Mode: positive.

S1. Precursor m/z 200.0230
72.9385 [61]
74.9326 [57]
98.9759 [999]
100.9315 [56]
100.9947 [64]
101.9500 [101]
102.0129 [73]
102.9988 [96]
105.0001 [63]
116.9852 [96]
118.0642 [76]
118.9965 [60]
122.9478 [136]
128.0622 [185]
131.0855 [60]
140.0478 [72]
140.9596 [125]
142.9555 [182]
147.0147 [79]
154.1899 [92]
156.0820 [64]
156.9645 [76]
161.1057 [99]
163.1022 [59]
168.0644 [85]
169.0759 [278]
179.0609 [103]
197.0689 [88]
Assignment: Reads as inorganic or metal-containing ion. A better scan would help confirm this. RT 342 s.

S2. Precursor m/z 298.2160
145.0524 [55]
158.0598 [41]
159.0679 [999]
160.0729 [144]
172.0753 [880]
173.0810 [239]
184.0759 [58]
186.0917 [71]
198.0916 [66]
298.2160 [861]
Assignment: [M+H]+ of C20H27NO; a weak lead is CCCCCCCCC=CCc1cc(=O)c2ccccc2[nH]1 or something close to it. Likely class: Quinolines and derivatives. RT 356 s.
Ranked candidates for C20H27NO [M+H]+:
  CCCCCCCCC=CCc1cc(=O)c2ccccc2[nH]1, p=0.53
  2-[(E)-dec-1-enyl]-1-methylquinolin-4-one, CCCCCCCCC=Cc1cc(=O)c2ccccc2n1C, p=0.06
  2-octyl-1-prop-1-enylquinolin-4-one, CC=Cn1c(CCCCCCCC)cc(=O)c2ccccc21, p=0.04
  other, p=0.37
Peak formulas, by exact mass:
  158.0598 C10H8NO+ (C10H20 lost)
  159.0679 C10H9NO+•
  172.0753 C11H10NO+ (C9H18 lost)
  184.0759 C12H10NO+ (C8H18 lost)
  186.0917 C12H12NO+ (C8H16 lost)
  198.0916 C13H12NO+ (C7H16 lost)
  298.2160 C20H28NO+ (precursor)

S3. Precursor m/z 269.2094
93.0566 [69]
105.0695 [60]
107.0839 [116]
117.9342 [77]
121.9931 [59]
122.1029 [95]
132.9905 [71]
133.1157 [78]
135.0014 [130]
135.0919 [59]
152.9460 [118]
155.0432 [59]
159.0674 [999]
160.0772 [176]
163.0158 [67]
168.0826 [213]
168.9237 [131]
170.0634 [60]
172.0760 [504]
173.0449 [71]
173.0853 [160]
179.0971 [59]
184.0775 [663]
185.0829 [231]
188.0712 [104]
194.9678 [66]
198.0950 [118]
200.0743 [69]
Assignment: Formula: undetermined. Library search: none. RT 357 s.

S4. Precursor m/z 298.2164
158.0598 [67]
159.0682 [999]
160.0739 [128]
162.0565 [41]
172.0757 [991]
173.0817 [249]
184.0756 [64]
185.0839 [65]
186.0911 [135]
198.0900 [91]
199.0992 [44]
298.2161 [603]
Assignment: [M+H]+ of C20H27NO; a weak lead is CCCCCCCCC=CCc1cc(=O)c2ccccc2[nH]1 or something close to it. Likely class: Quinolines and derivatives. RT 357 s.
Ranked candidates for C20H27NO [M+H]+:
  CCCCCCCCC=CCc1cc(=O)c2ccccc2[nH]1, p=0.52
  2-[(E)-dec-1-enyl]-1-methylquinolin-4-one, CCCCCCCCC=Cc1cc(=O)c2ccccc2n1C, p=0.06
  2-octyl-1-prop-1-enylquinolin-4-one, CC=Cn1c(CCCCCCCC)cc(=O)c2ccccc21, p=0.04
  other, p=0.38
Peak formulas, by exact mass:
  158.0598 C10H8NO+ (C10H20 lost)
  159.0682 C10H9NO+•
  172.0757 C11H10NO+ (C9H18 lost)
  184.0756 C12H10NO+ (C8H18 lost)
  186.0911 C12H12NO+ (C8H16 lost)
  298.2161 C20H28NO+ (precursor)

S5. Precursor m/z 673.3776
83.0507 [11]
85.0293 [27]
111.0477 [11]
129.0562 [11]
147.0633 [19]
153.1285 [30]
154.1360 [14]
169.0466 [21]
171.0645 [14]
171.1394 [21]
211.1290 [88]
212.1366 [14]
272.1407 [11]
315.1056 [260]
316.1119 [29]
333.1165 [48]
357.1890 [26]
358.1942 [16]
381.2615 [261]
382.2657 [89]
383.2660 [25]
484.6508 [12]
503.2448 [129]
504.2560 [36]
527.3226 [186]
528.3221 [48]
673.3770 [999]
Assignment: [M+Na]+ of C32H58O13; a weak lead is Rha-Rha-C10-C10, CCCCCCCC(CC(=O)O)OC(=O)CC(CCCCCCC)OC1OC(C)C(O)C(O)C1OC1OC(C)C(O)C(O)C1O or something close to it. RT 359 s.
Ranked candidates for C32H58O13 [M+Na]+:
  Rha-Rha-C10-C10, CCCCCCCC(CC(=O)O)OC(=O)CC(CCCCCCC)OC1OC(C)C(O)C(O)C1OC1OC(C)C(O)C(O)C1O, p=0.66
  CCCCCCCC(CC(=O)O)OC(=O)CC(CCCCCCC)OC1OC(C)C(O)C(OC2OC(C)C(O)C(O)C2O)C1O, p=0.06
  CCCCCCCC(CC(=O)O)OC(=O)CC(CCCCCCC)OC1(OC2OC(C)C(O)C(O)C2O)COC(C)C(O)C1O, p=0.05
  CCCCCC(C)C(CC(=O)O)OC(=O)CC(OC1OC(C)C(O)C(O)C1OC1OC(C)C(O)C(O)C1O)C(C)CCCCC, p=0.04
  other, p=0.19
Peak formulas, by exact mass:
  85.0293 C4H5O2+
  169.0466 C6H10NaO4+
  171.0645 C8H11O4+
  315.1056 C12H20NaO8+
  333.1165 C12H22NaO9+
  357.1890 C16H30NaO7+
  381.2615 C20H38NaO5+
  503.2448 C22H40NaO11+ (C10H18O2 lost)
  527.3226 C28H47O9+ (C4H11NaO4 lost)
  673.3770 C32H58NaO13+ (precursor)

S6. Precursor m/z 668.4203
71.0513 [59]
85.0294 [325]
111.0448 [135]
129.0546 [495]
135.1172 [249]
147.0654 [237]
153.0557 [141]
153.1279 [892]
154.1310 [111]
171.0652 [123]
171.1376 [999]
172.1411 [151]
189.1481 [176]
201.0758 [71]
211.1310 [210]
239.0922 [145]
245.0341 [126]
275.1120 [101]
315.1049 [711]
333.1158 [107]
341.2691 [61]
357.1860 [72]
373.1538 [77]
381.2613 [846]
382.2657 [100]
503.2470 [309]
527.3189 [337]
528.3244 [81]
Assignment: Ion C32H62NO13+, likely [M+NH4]+ of C32H58O13; structure open. RT 361 s.
Ranked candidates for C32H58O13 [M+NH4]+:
  Rha-Rha-C10-C10, CCCCCCCC(CC(=O)O)OC(=O)CC(CCCCCCC)OC1OC(C)C(O)C(O)C1OC1OC(C)C(O)C(O)C1O, p=0.47
  CCCCCCCC(CC(=O)O)OC(=O)CC(CCCCCCC)OC1OC(C)C(O)C(OC2OC(C)C(O)C(O)C2O)C1O, p=0.12
  other, p=0.41
Peak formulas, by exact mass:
  85.0294 C4H5O2+
  111.0448 C6H7O2+
  129.0546 C6H9O3+
  135.1172 C10H15+
  147.0654 C6H11O4+
  153.0557 C8H9O3+
  153.1279 C10H17O+
  171.0652 C8H11O4+
  171.1376 C10H19O2+
  189.1481 C10H21O3+
  201.0758 C9H13O5+
  239.0922 C12H15O5+
  275.1120 C12H19O7+
  341.2691 C20H37O4+
  357.1860 C25H25O2+

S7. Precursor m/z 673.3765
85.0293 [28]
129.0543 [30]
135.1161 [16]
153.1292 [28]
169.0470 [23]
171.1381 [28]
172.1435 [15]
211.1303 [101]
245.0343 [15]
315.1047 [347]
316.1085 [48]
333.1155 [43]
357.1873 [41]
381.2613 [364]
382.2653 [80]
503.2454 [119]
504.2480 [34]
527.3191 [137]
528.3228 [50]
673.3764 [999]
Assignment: [M+Na]+ of C32H58O13; a weak lead is Rha-Rha-C10-C10, CCCCCCCC(CC(=O)O)OC(=O)CC(CCCCCCC)OC1OC(C)C(O)C(O)C1OC1OC(C)C(O)C(O)C1O or something close to it. RT 362 s.
Ranked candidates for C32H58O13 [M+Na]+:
  Rha-Rha-C10-C10, CCCCCCCC(CC(=O)O)OC(=O)CC(CCCCCCC)OC1OC(C)C(O)C(O)C1OC1OC(C)C(O)C(O)C1O, p=0.66
  CCCCCCCC(CC(=O)O)OC(=O)CC(CCCCCCC)OC1OC(C)C(O)C(OC2OC(C)C(O)C(O)C2O)C1O, p=0.06
  CCCCCCCC(CC(=O)O)OC(=O)CC(CCCCCCC)OC1(OC2OC(C)C(O)C(O)C2O)COC(C)C(O)C1O, p=0.05
  CCCCCC(C)C(CC(=O)O)OC(=O)CC(OC1OC(C)C(O)C(O)C1OC1OC(C)C(O)C(O)C1O)C(C)CCCCC, p=0.04
  other, p=0.19
Peak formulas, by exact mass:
  85.0293 C4H5O2+
  129.0543 C6H9O3+
  135.1161 C10H15+
  169.0470 C6H10NaO4+
  171.1381 C10H19O2+
  211.1303 C10H20NaO3+
  315.1047 C12H20NaO8+
  333.1155 C12H22NaO9+
  357.1873 C16H30NaO7+
  381.2613 C20H38NaO5+
  503.2454 C22H40NaO11+ (C10H18O2 lost)
  527.3191 C26H48NaO9+ (C6H10O4 lost)
  673.3764 C32H58NaO13+ (precursor)

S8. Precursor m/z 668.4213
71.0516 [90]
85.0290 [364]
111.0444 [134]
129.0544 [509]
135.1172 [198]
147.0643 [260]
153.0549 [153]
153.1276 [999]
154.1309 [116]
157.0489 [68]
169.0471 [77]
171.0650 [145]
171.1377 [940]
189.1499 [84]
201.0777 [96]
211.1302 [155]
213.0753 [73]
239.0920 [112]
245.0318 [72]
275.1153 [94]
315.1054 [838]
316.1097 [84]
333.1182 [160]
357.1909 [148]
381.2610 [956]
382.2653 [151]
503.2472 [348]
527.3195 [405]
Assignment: Ion C32H62NO13+, likely [M+NH4]+ of C32H58O13; structure open. RT 363 s.
Ranked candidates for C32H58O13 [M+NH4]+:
  Rha-Rha-C10-C10, CCCCCCCC(CC(=O)O)OC(=O)CC(CCCCCCC)OC1OC(C)C(O)C(O)C1OC1OC(C)C(O)C(O)C1O, p=0.47
  CCCCCCCC(CC(=O)O)OC(=O)CC(CCCCCCC)OC1OC(C)C(O)C(OC2OC(C)C(O)C(O)C2O)C1O, p=0.12
  other, p=0.41
Peak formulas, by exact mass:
  85.0290 C4H5O2+
  111.0444 C6H7O2+
  129.0544 C6H9O3+
  135.1172 C10H15+
  147.0643 C6H11O4+
  153.0549 C8H9O3+
  153.1276 C10H17O+
  157.0489 C7H9O4+
  171.0650 C8H11O4+
  171.1377 C10H19O2+
  213.0753 C10H13O5+
  239.0920 C12H15O5+
  333.1182 C14H21O9+
  357.1909 C18H29O7+

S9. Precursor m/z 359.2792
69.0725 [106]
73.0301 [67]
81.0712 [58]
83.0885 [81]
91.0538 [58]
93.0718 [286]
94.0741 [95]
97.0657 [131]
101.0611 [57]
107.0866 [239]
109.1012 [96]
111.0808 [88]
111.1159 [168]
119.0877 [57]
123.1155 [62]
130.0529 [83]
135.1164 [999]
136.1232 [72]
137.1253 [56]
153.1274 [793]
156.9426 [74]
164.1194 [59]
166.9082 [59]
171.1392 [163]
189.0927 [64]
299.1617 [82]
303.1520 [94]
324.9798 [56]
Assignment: Ion C20H39O5+, likely [M+H]+ of C20H38O5; structure open. RT 364 s.
Ranked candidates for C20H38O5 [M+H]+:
  10-(10-hydroxydecanoyloxy)decanoic acid, O=C(O)CCCCCCCCCOC(=O)CCCCCCCCCO (in silico), p=0.13
  other, p=0.87
Peak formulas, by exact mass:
  91.0538 C7H7+
  97.0657 C6H9O+
  107.0866 C8H11+
  109.1012 C8H13+
  111.0808 C7H11O+
  111.1159 C8H15+
  135.1164 C10H15+
  153.1274 C10H17O+

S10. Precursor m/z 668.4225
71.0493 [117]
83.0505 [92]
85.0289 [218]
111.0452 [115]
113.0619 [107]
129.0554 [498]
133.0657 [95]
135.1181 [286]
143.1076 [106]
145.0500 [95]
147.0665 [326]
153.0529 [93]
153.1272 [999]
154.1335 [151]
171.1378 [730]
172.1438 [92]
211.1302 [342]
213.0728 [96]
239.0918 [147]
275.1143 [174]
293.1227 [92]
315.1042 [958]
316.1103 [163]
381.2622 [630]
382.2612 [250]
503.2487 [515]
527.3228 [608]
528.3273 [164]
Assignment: Tentative composition C32H62NO13+. This ion alone may not settle the call. RT 364 s.

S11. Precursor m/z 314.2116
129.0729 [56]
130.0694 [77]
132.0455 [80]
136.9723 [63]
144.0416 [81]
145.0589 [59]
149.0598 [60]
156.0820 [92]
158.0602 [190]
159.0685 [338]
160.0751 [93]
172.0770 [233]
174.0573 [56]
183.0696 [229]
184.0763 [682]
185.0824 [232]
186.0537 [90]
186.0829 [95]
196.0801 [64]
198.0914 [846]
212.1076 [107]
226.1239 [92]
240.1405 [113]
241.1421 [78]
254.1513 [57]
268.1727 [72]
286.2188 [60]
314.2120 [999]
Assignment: Formula candidates: C20H28NO2+ (38% of fragment height). The first would be C20H27NO2 as [M+H]+. Assuming C20H28NO2+: peaks explained: 212.1076 C14H14NO+, 198.0914 C13H12NO+, 184.0763 C12H10NO+, 160.0751 C10H10NO+, 158.0602 C10H8NO+, 149.0598 C9H9O2+. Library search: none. RT 369 s.

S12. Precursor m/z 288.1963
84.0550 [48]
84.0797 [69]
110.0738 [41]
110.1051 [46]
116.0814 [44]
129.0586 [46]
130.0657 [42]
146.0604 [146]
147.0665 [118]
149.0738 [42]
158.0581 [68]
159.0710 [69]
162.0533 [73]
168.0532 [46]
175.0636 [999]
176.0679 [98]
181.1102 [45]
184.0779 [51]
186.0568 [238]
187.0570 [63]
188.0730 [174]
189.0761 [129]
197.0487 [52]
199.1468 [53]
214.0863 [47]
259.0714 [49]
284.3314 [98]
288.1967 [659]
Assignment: Tentative composition C18H26NO2+. RT 373 s.
Peak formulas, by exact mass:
  130.0657 C9H8N+ (C9H18O2 lost)
  146.0604 C9H8NO+ (C9H18O lost)
  175.0636 C10H9NO2+•
  288.1967 C18H26NO2+ (precursor)

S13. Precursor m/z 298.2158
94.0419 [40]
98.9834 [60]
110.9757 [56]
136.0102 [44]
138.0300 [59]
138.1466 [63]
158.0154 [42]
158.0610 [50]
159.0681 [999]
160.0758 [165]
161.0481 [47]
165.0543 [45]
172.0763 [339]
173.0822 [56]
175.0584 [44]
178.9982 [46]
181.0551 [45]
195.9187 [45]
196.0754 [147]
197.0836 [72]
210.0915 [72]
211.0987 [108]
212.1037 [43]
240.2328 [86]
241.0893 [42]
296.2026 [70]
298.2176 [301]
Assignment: Ion C20H28NO+, likely [M+H]+ of C20H27NO; structure open. RT 376 s.
Ranked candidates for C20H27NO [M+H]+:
  2-undec-3-enyl-1H-quinolin-4-one, CCCCCCCC=CCCc1cc(=O)c2ccccc2[nH]1, p=0.14
  2-[(Z)-undec-4-enyl]-1H-quinolin-4-one, CCCCCCC=CCCCc1cc(=O)c2ccccc2[nH]1, p=0.04
  other, p=0.82
Peak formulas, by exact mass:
  158.0610 C10H8NO+ (C10H20 lost)
  159.0681 C10H9NO+•
  160.0758 C10H10NO+ (C10H18 lost)
  172.0763 C11H10NO+ (C9H18 lost)
  298.2176 C20H28NO+ (precursor)

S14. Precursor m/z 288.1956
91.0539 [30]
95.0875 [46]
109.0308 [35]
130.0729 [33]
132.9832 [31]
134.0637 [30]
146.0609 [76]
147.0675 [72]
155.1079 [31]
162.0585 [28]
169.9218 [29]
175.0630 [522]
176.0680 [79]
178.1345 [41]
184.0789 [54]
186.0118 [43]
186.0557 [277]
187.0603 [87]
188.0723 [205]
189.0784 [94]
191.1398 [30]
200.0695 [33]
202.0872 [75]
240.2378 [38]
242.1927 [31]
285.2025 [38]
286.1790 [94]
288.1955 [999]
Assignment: The ion is C18H26NO2+. A better scan would help confirm this. RT 380 s.
Peak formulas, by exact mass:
  91.0539 C7H7+ (C11H19NO2 lost)
  146.0609 C9H8NO+ (C9H18O lost)
  147.0675 C9H9NO+•
  175.0630 C10H9NO2+•
  202.0872 C12H12NO2+ (C6H14 lost)
  288.1955 C18H26NO2+ (precursor)

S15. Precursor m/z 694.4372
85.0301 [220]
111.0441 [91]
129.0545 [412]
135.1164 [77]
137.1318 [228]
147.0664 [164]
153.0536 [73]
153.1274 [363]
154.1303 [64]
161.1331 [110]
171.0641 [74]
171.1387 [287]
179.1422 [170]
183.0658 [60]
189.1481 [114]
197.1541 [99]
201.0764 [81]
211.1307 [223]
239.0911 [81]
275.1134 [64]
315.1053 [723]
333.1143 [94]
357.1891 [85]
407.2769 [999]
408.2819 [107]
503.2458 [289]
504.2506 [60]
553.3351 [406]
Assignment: The ion is C34H64NO13+. RT 383 s.

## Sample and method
Species: Pseudomonas aeruginosa
Instrument: maXis
Run details: method: Bruker maXis LC-MS/MS; strain: PA14
Title: MIMB Feature Based Molecular Networking for Metabolite Annotation Sample Data
